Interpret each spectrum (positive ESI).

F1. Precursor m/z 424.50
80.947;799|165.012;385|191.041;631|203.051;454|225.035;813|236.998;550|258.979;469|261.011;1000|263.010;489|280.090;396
Likely siloxane background ion. This scan alone may not settle the call. Observed at 1.6 min.

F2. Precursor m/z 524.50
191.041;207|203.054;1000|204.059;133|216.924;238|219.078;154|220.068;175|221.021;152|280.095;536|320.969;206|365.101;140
Likely siloxane background ion. This scan alone may not settle the call. Observed at 1.6 min.

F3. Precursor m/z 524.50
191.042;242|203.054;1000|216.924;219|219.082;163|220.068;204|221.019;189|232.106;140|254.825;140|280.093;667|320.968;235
Likely siloxane background ion. This scan alone may not settle the call. Observed at 1.6 min.

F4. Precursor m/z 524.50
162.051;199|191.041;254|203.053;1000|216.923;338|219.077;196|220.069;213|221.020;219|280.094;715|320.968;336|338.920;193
Likely siloxane background ion. This scan alone may not settle the call. Observed at 1.6 min.

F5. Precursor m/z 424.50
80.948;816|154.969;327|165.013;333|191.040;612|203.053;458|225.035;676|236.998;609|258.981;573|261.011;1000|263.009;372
Likely siloxane background ion. This scan alone may not settle the call. Observed at 1.6 min.

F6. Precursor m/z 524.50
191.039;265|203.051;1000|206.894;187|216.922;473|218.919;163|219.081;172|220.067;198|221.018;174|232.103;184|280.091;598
Likely siloxane background ion. This scan alone may not settle the call. Observed at 1.5 min.

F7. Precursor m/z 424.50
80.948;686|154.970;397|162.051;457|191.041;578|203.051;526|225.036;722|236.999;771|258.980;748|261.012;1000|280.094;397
Likely siloxane background ion. This scan alone may not settle the call. Observed at 1.6 min.

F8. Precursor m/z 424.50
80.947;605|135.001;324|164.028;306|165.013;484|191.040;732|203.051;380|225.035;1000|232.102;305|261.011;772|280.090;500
Likely siloxane background ion. This scan alone may not settle the call. Observed at 1.5 min.

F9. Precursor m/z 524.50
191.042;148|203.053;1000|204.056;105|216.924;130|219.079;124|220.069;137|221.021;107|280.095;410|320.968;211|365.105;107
Likely siloxane background ion. This scan alone may not settle the call. Observed at 1.6 min.

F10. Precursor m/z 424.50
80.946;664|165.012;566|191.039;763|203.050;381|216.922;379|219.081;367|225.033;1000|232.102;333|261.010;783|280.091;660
Likely siloxane background ion. This scan alone may not settle the call. Observed at 1.5 min.

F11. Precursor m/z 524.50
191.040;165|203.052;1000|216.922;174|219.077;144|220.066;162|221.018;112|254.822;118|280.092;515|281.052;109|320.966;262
Likely siloxane background ion. This scan alone may not settle the call. Observed at 1.6 min.

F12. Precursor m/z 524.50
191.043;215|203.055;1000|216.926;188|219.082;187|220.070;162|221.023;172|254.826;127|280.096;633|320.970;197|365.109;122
Likely siloxane background ion. This scan alone may not settle the call. Observed at 1.6 min.

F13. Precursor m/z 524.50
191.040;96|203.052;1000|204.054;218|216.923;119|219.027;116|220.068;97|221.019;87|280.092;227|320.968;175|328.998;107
Likely siloxane background ion. This scan alone may not settle the call. Observed at 1.5 min.

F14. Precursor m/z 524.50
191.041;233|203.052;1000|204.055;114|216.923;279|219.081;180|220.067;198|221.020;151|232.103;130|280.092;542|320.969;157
Likely siloxane background ion. This scan alone may not settle the call. Observed at 1.5 min.

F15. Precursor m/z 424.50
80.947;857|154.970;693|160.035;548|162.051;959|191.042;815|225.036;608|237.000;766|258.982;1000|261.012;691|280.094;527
Likely siloxane background ion. This scan alone may not settle the call. Observed at 1.6 min.

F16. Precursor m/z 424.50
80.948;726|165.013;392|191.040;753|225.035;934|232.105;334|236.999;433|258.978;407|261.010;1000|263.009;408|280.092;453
Likely siloxane background ion. This scan alone may not settle the call. Observed at 1.5 min.

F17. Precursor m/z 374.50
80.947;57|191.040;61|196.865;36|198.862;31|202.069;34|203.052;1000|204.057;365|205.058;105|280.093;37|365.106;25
Likely siloxane background ion. This scan alone may not settle the call. Observed at 1.5 min.

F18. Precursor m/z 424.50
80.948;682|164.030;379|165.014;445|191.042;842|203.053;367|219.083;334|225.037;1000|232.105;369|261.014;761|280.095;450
Likely siloxane background ion. This scan alone may not settle the call. Observed at 1.5 min.

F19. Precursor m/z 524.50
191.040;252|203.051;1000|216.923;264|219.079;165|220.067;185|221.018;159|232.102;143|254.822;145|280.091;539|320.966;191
Likely siloxane background ion. This scan alone may not settle the call. Observed at 1.5 min.

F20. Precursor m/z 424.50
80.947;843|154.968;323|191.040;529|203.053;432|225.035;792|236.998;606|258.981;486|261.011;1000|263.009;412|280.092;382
Likely siloxane background ion. This scan alone may not settle the call. Observed at 1.6 min.

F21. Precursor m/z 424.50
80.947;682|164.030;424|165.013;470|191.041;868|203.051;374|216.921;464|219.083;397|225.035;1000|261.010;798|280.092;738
Likely siloxane background ion. This scan alone may not settle the call. Observed at 1.5 min.

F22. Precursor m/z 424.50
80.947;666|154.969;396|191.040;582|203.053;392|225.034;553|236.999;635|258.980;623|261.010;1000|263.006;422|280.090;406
Likely siloxane background ion. This scan alone may not settle the call. Observed at 1.6 min.

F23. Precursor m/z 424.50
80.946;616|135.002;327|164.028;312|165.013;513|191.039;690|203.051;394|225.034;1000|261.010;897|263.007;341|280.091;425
Likely siloxane background ion. This scan alone may not settle the call. Observed at 1.5 min.

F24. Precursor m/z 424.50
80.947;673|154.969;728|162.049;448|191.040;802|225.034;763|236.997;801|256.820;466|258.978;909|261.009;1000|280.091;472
Likely siloxane background ion. This scan alone may not settle the call. Observed at 1.6 min.

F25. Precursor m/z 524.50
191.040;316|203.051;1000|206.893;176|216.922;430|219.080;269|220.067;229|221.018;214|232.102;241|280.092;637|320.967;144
Likely siloxane background ion. This scan alone may not settle the call. Observed at 1.5 min.

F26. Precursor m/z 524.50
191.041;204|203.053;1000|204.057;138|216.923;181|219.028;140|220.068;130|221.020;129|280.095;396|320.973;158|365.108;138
Likely siloxane background ion. This scan alone may not settle the call. Observed at 1.6 min.

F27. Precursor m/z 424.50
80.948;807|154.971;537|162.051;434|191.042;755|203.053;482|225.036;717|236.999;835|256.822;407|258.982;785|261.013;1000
Likely siloxane background ion. This scan alone may not settle the call. Observed at 1.6 min.

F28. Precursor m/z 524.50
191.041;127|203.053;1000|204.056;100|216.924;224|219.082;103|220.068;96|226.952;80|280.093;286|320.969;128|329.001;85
Likely siloxane background ion. This scan alone may not settle the call. Observed at 1.5 min.

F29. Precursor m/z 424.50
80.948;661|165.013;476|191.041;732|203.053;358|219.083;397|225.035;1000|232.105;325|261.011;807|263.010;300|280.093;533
Likely siloxane background ion. This scan alone may not settle the call. Observed at 1.5 min.

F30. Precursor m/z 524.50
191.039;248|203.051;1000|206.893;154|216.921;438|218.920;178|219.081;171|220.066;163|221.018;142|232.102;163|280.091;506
Likely siloxane background ion. This scan alone may not settle the call. Observed at 1.5 min.

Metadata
Species: Homo sapiens
Mass spectrometer: TripleTOF 5600+
Study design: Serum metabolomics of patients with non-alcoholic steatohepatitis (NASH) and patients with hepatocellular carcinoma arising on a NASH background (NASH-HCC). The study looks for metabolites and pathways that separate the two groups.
Clinical group: NASH without carcinoma
Material: serum
Method: SWATH positive mode
Data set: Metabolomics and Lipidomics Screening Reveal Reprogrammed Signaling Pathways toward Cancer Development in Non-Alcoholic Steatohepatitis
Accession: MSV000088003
